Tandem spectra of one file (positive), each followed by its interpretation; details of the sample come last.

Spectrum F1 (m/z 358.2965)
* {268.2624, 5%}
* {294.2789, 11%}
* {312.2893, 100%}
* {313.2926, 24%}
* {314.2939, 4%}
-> Precursor loses CH2O2 to 312.2893, CH2O2 + H2O to 294.2789. Fragment formulas: 312.2893 C19H38NO2+, 294.2789 C19H36NO+, 268.2624 C17H34NO+. Best ion formula, uncertain: C20H40NO4+. Likely class: Carboxylic acids and derivatives. Retention 5.0 min.

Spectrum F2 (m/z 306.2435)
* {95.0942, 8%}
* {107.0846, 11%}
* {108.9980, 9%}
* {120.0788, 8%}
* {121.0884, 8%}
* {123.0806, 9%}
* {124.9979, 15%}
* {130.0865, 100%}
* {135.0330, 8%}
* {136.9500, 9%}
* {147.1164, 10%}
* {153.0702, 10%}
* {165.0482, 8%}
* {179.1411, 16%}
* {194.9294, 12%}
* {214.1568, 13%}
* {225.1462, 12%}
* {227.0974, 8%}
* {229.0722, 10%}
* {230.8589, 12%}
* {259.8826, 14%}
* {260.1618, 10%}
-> Peaks explained: 179.1411 C12H19O+, 130.0865 C6H12NO2+, 107.0846 C8H11+. Best ion formula, uncertain: C19H32NO2+. Retention 5.0 min.

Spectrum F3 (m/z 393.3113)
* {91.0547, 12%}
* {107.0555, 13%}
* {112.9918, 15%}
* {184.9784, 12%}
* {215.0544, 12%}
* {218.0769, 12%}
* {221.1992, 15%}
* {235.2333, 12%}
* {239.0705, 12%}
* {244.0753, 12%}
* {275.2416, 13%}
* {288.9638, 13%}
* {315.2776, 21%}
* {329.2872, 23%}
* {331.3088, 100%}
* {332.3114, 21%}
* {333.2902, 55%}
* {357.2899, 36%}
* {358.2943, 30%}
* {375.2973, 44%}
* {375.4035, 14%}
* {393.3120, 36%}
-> Precursor loses H2O to 375.2973, 2 H2O to 357.2899, C2H4O2 to 333.2902. Peaks explained: 375.2973 C23H39N2O2+, 357.2899 C23H37N2O+, 333.2902 C21H37N2O+, 331.3088 C22H39N2+. Best ion formula, uncertain: C23H41N2O3+. Retention 5.4 min.

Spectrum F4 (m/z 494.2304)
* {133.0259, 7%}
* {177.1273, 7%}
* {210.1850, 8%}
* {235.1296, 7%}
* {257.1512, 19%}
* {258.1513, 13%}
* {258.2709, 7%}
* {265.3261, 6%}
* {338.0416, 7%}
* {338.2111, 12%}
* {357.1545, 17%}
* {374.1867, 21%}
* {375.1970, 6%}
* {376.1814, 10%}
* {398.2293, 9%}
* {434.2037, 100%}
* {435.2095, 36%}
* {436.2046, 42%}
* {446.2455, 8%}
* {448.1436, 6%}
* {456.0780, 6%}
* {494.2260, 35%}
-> Precursor loses C2H4O2 to 434.2037. Best ion formula, uncertain: C24H38ClNNaO6+. A better scan would help confirm this. Retention 6.3 min.

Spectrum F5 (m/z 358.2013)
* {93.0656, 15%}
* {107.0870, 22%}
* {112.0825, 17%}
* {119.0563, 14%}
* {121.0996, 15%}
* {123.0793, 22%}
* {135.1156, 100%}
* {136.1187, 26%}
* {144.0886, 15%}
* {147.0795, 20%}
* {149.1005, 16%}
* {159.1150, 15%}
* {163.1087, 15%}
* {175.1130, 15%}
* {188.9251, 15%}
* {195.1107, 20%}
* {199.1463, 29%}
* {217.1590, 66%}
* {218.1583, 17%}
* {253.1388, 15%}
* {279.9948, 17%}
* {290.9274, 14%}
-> Best ion formula, uncertain: C21H28NO4+. Retention 7.1 min.

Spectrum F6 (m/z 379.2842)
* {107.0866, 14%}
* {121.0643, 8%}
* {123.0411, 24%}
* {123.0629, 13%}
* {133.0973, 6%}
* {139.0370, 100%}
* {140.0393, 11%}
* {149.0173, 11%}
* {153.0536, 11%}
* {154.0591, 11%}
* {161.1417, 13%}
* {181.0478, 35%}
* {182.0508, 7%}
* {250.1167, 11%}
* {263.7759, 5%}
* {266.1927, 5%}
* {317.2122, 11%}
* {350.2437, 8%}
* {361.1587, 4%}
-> Main product ions: 181.0478 C9H9O4+, 139.0370 C7H7O3+, 123.0629 C4H11O4+, 107.0866 C8H11+. Best ion formula, uncertain: C23H39O4+. Retention 9.3 min.
Chance of each structure for C23H38O4 [M+H]+: 0.12 Ardisiphenol A, CCCCCCCCCCCCCCCc1cc(O)cc(O)c1OC(C)=O | 0.88 something else

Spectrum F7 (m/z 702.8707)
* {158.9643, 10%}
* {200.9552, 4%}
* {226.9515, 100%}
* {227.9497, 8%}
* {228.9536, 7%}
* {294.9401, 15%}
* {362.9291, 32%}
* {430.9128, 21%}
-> Reads as salt cluster ion (C10O10F15Na6+). Retention 10.5 min.

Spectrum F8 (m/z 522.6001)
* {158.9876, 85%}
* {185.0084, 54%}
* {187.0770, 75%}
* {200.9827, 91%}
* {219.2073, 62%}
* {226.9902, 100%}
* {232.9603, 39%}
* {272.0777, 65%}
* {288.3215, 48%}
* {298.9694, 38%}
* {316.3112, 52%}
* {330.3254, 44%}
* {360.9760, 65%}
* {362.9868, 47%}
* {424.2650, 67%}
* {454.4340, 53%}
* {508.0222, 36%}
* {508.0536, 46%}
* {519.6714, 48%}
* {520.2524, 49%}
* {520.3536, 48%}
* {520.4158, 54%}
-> Best ion formula, uncertain: C36H76N+. A better scan would help confirm this. Retention 11.5 min.

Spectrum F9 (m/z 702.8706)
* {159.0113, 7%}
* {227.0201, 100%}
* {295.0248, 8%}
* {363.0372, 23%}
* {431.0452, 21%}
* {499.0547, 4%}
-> Reads as salt cluster ion (C10H6O16F6Na9+). A better scan would help confirm this. Retention 12.9 min.

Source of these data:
Organism listed for the study: Scleractinia
MS platform: maXis
Study design: Scrapings from autonomous reef monitoring structures (ARMS) deployed around Papua New Guinea along a known pH gradient were profiled by LC-MS. The study aims to relate the metabolomes of the reef communities to the pH gradient.
Preparation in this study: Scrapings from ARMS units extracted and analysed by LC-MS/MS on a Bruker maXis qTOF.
Material: ARMS unit scrapings
Method: maXis qTOF LC-MS
Setting: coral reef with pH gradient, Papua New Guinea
Project: Papua New Guinea pH gradient ARMS
